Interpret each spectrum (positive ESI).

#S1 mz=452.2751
{97.099, 67} "C7H13+";
{107.078, 66};
{237.221, 95} "C16H29O+";
{255.239, 96};
{263.163, 63};
{280.260, 362} "C18H34NO+ loss of C3H9O6P";
{285.131, 63};
{311.256, 1000} "C19H35O3+ loss of C2H8NO4P";
{312.261, 307};
{359.271, 63} "C20H40O3P+ loss of CH3NO4"
Annotation?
Best ion formula, uncertain: C21H43NO7P+. Likely class: Glycerophospholipids. Confidence 0.89. RT = 366 s

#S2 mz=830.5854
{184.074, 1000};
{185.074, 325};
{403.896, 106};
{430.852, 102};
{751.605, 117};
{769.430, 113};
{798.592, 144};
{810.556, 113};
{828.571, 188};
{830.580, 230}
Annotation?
Best ion formula, uncertain: C45H85NO10P+. RT = 495 s

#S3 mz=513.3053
{107.086, 280} "C8H11+";
{123.118, 297} "C9H15+";
{129.071, 346} "C10H9+";
{133.099, 1000} "C10H13+";
{147.115, 288} "C11H15+";
{149.132, 544} "C11H17+";
{162.138, 297};
{163.148, 300} "C12H19+";
{171.114, 421};
{173.135, 499}
Identity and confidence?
Best ion formula, uncertain: C27H45O9+. Confidence 0.58. RT = 327 s

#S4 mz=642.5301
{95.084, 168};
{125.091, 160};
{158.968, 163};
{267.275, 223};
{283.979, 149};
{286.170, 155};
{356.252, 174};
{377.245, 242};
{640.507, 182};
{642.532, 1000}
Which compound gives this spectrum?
Best ion formula, uncertain: C37H72NO7+. RT = 501 s

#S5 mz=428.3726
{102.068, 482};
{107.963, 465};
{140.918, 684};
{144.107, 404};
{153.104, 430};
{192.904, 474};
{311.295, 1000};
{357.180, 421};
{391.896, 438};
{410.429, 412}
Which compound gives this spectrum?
Best ion formula, uncertain: C25H50NO4+. Some main peaks are unassigned, so the spectrum may be mixed. RT = 423 s

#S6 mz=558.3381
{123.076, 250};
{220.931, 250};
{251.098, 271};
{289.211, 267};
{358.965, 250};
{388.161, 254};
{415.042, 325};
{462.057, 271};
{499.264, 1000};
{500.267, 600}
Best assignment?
Best ion formula, uncertain: C30H49NNaO7+. This ion alone may not settle the call. RT = 351 s

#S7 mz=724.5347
{179.180, 323} "C13H23+";
{252.234, 800} "C16H30NO+";
{257.224, 1000} "C19H29+";
{274.252, 395} "C19H32N+";
{276.244, 303};
{366.301, 391} "C22H40NO3+";
{496.446, 249} "C34H58NO+";
{526.462, 358} "C35H60NO2+ loss of C6H14O7";
{527.464, 381};
{544.470, 389} "C35H62NO3+ loss of C6H12O6"
Best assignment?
Tentatively the lipid HexCer 35:4;O3 (C41H73NO9, [M+H]+). Confidence 0.57. RT = 546 s

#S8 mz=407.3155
{93.070, 667} "C7H9+";
{105.069, 789} "C8H9+";
{107.085, 983} "C8H11+";
{109.100, 621} "C8H13+";
{119.086, 574} "C9H11+";
{122.105, 716};
{133.100, 1000} "C10H13+";
{135.118, 799} "C10H15+";
{145.101, 568} "C11H13+";
{171.117, 535} "C13H15+"
Which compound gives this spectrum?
Best ion formula, uncertain: C25H43O4+. Confidence 0.86. RT = 470 s

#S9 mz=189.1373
{93.069, 114} "C7H9+ loss of C5H8N2";
{104.054, 136};
{134.096, 1000} "C9H12N+ loss of C3H5N";
{145.086, 116};
{146.102, 133};
{148.116, 129};
{149.118, 484};
{150.129, 140} "C10H16N+ loss of C2HN";
{160.115, 122};
{175.139, 125}
Which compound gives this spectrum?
Best ion formula, uncertain: C12H17N2+. This scan alone may not settle the call. Confidence 0.88. RT = 676 s

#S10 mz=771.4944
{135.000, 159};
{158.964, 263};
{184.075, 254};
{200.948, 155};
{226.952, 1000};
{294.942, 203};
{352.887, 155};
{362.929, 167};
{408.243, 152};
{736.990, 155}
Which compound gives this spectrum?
Best ion formula, uncertain: C40H72N2O10P+. Some main peaks are unassigned, so the spectrum may be mixed. RT = 582 s

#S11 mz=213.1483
{91.056, 242} "C7H7+ loss of C5H14O3";
{97.066, 575} "C6H9O+ loss of C6H12O2";
{105.069, 575} "C8H9+ loss of C4H12O3";
{107.085, 274} "C8H11+ loss of C4H10O3";
{109.066, 256} "C7H9O+ loss of C5H12O2";
{111.044, 1000} "C6H7O2+ loss of C6H14O";
{119.084, 340} "C9H11+ loss of C3H10O3";
{125.060, 612} "C7H9O2+ loss of C5H12O";
{135.079, 251} "C9H11O+ loss of C3H10O2";
{135.114, 265}
What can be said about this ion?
Best ion formula, uncertain: C12H21O3+. Confidence 0.76. RT = 345 s

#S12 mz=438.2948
{98.979, 136};
{165.019, 113};
{173.021, 119} "C3H10O6P+";
{219.180, 115};
{222.890, 125};
{265.078, 138};
{266.281, 1000} "C18H36N+ loss of C3H9O6P";
{267.289, 243};
{268.096, 115} "C9H19NO6P+ loss of C12H26";
{284.296, 192} "C18H38NO+ loss of C3H7O5P"
Identity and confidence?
Best ion formula, uncertain: C21H45NO6P+. This scan alone may not settle the call. Confidence 0.52. RT = 376 s

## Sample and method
Sample origin: Acropora yongei
Mass spectrometer: maXis
Sample: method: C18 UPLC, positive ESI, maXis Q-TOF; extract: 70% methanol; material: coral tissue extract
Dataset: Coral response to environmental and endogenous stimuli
